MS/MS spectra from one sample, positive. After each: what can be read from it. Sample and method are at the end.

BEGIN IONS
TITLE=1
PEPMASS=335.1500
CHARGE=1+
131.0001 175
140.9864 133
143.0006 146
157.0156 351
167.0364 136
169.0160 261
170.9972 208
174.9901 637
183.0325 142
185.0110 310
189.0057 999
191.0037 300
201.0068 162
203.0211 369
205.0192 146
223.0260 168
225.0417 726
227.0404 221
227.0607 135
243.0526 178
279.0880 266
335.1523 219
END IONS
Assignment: Probably not a sample metabolite as such: nickel adduct ion, NiC16H27N3O+. Estimated probability 0.84. Retention time: 4.9 min.

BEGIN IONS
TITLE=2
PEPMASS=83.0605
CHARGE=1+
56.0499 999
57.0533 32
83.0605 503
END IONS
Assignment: C4H7N2+; most likely C4H6N2 as [M+H]+. No structure assigned. Estimated probability 0.83. Retention time: 4.8 min.
Annotated peaks: m/z 56.0499 C3H6N+ (loss of HCN); m/z 83.0605 precursor
Structure candidates for C4H6N2 [M+H]+, most likely first: Fomepizole, Cc1cn[nH]c1 (0.15); 4-methylimidazole, Cc1cnc[nH]1 (0.08); 1-Methylimidazole, Cn1ccnc1 (0.08); 2-Methylimidazole, Cc1ncc[nH]1 (0.04); none of these (0.65)

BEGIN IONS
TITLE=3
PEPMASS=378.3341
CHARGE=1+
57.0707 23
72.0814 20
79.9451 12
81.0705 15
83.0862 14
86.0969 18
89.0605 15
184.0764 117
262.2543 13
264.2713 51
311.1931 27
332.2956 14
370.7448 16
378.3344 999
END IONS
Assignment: By mass alone: 89.0605 C4H9O2+, 86.0969 C5H12N+, 83.0862 C6H11+, 81.0705 C6H9+, 72.0814 C4H10N+, 57.0707 C4H9+. Formula: undetermined. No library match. Retention time: 5.1 min.

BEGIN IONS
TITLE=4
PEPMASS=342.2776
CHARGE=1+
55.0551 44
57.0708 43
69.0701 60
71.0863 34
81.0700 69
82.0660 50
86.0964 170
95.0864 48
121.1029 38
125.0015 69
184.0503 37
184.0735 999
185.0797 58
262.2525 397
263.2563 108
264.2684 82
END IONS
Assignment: By mass alone: 86.0964 C5H12N+, 81.0700 C6H9+, 69.0701 C5H9+. Formula: undetermined. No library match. Retention time: 5.0 min.

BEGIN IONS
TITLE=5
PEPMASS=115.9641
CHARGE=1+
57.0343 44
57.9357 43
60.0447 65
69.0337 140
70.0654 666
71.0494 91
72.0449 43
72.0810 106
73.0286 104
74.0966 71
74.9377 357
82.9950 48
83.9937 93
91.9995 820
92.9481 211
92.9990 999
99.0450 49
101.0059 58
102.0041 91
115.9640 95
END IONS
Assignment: Formula: undetermined. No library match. Retention time: 4.9 min.

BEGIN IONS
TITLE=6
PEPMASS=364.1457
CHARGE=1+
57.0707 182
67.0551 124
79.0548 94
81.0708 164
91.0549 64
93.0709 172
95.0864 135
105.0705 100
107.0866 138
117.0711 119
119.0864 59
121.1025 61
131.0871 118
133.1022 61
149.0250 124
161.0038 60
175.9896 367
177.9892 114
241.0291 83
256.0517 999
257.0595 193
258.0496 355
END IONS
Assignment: By mass alone: 133.1022 C10H13+, 119.0864 C9H11+, 107.0866 C8H11+, 105.0705 C8H9+, 95.0864 C7H11+, 93.0709 C7H9+, 91.0549 C7H7+, 81.0708 C6H9+, 79.0548 C6H7+, 67.0551 C5H7+, 57.0707 C4H9+. Formula: undetermined. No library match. Retention time: 4.8 min.

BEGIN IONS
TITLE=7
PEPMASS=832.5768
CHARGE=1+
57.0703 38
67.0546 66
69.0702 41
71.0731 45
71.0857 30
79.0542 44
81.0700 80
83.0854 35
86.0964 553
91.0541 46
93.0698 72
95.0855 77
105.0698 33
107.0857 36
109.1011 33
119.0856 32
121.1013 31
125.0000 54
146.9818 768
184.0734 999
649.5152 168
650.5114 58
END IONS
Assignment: Ion formula probably C46H84NNaO8P+. Class: Glycerophospholipids. Estimated probability 0.81. Retention time: 5.1 min.
Annotated peaks: m/z 67.0546 C5H7+; m/z 69.0702 C5H9+; m/z 79.0542 C6H7+; m/z 81.0700 C6H9+; m/z 86.0964 C5H12N+; m/z 91.0541 C7H7+; m/z 93.0698 C7H9+; m/z 95.0855 C7H11+; m/z 146.9818 C2H5NaO4P+

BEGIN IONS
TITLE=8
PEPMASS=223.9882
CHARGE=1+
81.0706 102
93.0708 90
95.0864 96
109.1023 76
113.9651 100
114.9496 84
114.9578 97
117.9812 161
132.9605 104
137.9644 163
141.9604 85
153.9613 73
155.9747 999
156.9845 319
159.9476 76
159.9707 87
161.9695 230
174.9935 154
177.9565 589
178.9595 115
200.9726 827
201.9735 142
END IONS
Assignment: Likely inorganic or metal-containing ion. Estimated probability 0.80. Retention time: 4.8 min.

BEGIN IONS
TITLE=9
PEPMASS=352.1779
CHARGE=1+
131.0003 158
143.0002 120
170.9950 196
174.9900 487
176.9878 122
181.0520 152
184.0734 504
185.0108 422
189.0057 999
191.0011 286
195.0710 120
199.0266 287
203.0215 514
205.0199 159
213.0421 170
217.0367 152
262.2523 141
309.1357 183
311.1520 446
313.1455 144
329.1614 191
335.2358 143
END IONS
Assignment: Likely metal adduct ion. Estimated probability 0.76. Retention time: 5.1 min.

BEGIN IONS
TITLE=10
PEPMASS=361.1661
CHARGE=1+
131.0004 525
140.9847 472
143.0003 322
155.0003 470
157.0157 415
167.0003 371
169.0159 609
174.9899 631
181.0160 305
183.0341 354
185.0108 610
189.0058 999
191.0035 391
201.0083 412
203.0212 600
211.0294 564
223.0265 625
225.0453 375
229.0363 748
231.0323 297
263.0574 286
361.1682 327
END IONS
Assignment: Likely metal adduct ion. Estimated probability 0.87. Retention time: 5.2 min.

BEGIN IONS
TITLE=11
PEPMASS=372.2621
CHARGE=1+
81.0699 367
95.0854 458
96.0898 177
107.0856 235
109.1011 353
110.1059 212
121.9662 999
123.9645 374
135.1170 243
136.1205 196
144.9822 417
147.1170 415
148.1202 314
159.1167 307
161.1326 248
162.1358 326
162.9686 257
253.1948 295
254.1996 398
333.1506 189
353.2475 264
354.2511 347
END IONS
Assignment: Precursor loses H2O to 354.2511. By mass alone: 161.1326 C12H17+, 159.1167 C12H15+, 147.1170 C11H15+, 135.1170 C10H15+, 109.1011 C8H13+, 107.0856 C8H11+, 95.0854 C7H11+, 81.0699 C6H9+. Formula: undetermined. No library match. Retention time: 4.9 min.

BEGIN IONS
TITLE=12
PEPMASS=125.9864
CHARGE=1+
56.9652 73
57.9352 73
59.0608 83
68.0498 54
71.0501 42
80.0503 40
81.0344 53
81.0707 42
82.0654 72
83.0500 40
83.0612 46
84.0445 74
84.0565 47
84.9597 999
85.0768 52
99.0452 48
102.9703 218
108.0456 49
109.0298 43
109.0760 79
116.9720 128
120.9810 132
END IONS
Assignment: Likely inorganic or metal-containing ion. This scan alone may not settle the call. Estimated probability 0.73. Retention time: 4.7 min.

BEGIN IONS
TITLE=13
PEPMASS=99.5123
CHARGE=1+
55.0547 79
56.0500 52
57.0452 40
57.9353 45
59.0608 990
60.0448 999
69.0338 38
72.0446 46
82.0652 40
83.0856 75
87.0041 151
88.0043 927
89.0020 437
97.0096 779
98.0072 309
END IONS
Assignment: Formula: undetermined. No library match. Retention time: 4.8 min.

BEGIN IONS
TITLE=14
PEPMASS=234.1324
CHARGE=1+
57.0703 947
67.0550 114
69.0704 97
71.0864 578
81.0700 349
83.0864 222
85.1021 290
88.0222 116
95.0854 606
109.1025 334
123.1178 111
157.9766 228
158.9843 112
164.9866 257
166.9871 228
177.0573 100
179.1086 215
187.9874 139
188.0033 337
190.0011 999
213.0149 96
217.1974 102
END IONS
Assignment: By mass alone: 123.1178 C9H15+, 95.0854 C7H11+, 83.0864 C6H11+, 81.0700 C6H9+, 71.0864 C5H11+, 69.0704 C5H9+, 67.0550 C5H7+, 57.0703 C4H9+. Formula: undetermined. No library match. Retention time: 5.1 min.

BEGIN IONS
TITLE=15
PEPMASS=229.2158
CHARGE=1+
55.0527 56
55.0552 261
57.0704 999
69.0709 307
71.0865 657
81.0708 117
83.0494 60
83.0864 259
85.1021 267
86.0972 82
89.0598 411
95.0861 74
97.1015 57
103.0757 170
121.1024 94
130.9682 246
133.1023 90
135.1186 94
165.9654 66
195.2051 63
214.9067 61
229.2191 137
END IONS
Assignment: Tentatively Myristic acid, CCCCCCCCCCCCCC(=O)O or a related isomer (C14H28O2, [M+H]+). Estimated probability 0.62. Retention time: 4.9 min.
Annotated peaks: m/z 55.0552 C4H7+ (loss of C10H22O2); m/z 57.0704 C4H9+ (loss of C10H20O2); m/z 69.0709 C5H9+ (loss of C9H20O2); m/z 71.0865 C5H11+ (loss of C9H18O2); m/z 81.0708 C6H9+ (loss of C8H20O2); m/z 83.0494 C5H7O+ (loss of C9H22O); m/z 83.0864 C6H11+ (loss of C8H18O2); m/z 85.1021 C6H13+ (loss of C8H16O2); m/z 95.0861 C7H11+ (loss of C7H18O2); m/z 97.1015 C7H13+ (loss of C7H16O2); m/z 103.0757 C5H11O2+ (loss of C9H18)
Structure candidates for C14H28O2 [M+H]+, most likely first: Myristic acid, CCCCCCCCCCCCCC(=O)O (0.29); none of these (0.71)

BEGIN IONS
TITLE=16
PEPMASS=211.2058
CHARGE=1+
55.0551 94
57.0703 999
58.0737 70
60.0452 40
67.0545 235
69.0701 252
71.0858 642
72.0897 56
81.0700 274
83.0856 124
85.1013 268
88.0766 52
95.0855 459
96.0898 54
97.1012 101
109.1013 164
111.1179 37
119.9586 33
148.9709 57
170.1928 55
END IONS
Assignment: Tentatively Myristic acid, CCCCCCCCCCCCCC(=O)O or a related isomer (C14H28O2, [M+H-H2O]+). Estimated probability 0.59. Retention time: 4.9 min.
Annotated peaks: m/z 55.0551 C4H7+ (loss of C10H20O); m/z 57.0703 C4H9+ (loss of C10H18O); m/z 67.0545 C5H7+ (loss of C9H20O); m/z 69.0701 C5H9+ (loss of C9H18O); m/z 71.0858 C5H11+ (loss of C9H16O); m/z 81.0700 C6H9+ (loss of C8H18O); m/z 83.0856 C6H11+ (loss of C8H16O); m/z 85.1013 C6H13+ (loss of C8H14O); m/z 95.0855 C7H11+ (loss of C7H16O); m/z 97.1012 C7H13+ (loss of C7H14O); m/z 109.1013 C8H13+ (loss of C6H14O)
Structure candidates for C14H28O2 [M+H-H2O]+, most likely first: Myristic acid, CCCCCCCCCCCCCC(=O)O (0.59); 2-hydroxytetradecan-5-one, CCCCCCCCCC(=O)CCC(C)O (0.08); 1-hydroxytetradecan-4-one, CCCCCCCCCCC(=O)CCCO (0.05); none of these (0.28)

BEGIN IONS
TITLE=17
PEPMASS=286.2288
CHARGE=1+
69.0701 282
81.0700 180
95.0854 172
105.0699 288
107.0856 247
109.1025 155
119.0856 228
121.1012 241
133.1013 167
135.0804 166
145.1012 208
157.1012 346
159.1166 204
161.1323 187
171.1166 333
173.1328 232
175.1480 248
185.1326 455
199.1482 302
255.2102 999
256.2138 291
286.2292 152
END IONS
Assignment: By mass alone: 173.1328 C13H17+, 171.1166 C13H15+, 161.1323 C12H17+, 159.1166 C12H15+, 157.1012 C12H13+, 145.1012 C11H13+, 133.1013 C10H13+, 121.1012 C9H13+, 119.0856 C9H11+, 107.0856 C8H11+, 105.0699 C8H9+, 95.0854 C7H11+, 81.0700 C6H9+, 69.0701 C5H9+. Formula: undetermined. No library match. Retention time: 5.1 min.

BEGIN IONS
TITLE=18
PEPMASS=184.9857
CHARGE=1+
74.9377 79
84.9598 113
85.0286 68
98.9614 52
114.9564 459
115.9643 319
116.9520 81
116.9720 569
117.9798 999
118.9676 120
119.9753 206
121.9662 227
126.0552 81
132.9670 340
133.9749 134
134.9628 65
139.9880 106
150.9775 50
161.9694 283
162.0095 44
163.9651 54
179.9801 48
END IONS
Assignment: Likely inorganic or metal-containing ion. Estimated probability 0.80. Retention time: 4.9 min.

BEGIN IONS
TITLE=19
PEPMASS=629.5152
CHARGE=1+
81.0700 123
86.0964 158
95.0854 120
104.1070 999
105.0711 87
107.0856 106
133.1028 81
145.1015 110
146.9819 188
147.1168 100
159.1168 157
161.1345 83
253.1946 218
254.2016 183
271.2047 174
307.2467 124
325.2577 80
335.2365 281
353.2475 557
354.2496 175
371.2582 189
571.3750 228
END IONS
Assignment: By mass alone: 159.1168 C12H15+, 147.1168 C11H15+, 145.1015 C11H13+, 107.0856 C8H11+, 104.1070 C5H14NO+, 95.0854 C7H11+, 86.0964 C5H12N+, 81.0700 C6H9+. Formula: undetermined. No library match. Retention time: 4.9 min.

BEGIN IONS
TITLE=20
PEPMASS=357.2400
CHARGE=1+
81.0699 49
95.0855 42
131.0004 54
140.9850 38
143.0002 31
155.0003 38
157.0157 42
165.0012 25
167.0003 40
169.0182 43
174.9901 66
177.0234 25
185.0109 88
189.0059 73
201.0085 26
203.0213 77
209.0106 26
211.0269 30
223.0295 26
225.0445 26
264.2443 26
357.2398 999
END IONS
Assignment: Probably not a sample metabolite as such: calcium adduct ion, CaC15H38N2O3Na+. Estimated probability 0.58. Retention time: 4.8 min.

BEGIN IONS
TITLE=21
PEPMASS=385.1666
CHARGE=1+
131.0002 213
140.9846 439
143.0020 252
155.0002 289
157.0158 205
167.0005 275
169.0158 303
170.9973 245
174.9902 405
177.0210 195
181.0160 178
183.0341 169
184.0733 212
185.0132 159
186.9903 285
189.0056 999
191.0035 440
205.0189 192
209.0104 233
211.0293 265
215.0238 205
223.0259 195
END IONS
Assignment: Probably not a sample metabolite as such: nickel adduct ion, NiC14H35N2O4S+. Estimated probability 0.56. Retention time: 5.1 min.

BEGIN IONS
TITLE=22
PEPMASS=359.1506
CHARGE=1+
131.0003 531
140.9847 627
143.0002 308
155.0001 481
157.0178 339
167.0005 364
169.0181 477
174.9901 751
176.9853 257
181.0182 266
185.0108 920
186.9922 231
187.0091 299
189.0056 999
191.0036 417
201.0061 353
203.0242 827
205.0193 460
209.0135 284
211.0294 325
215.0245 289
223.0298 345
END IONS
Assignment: Likely metal adduct ion. Estimated probability 0.66. Retention time: 4.8 min.

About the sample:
Organism or sample type: Mus musculus
Mass spectrometer: Q-Exactive
Preparation in this study: Portal vein blood, C18 reversed-phase LC-MS in positive mode on a Q-Exactive.
Sample: latitude and longitude as deposited: 32.84 N, 117.26 W; medium: high-fat diet; time: 4 weeks; material: portal vein blood; genotype: LDLR knockout; treatment: air (control); method: C18 reversed-phase, positive mode, Q-Exactive
Dataset: Mouse Blood Metabolites
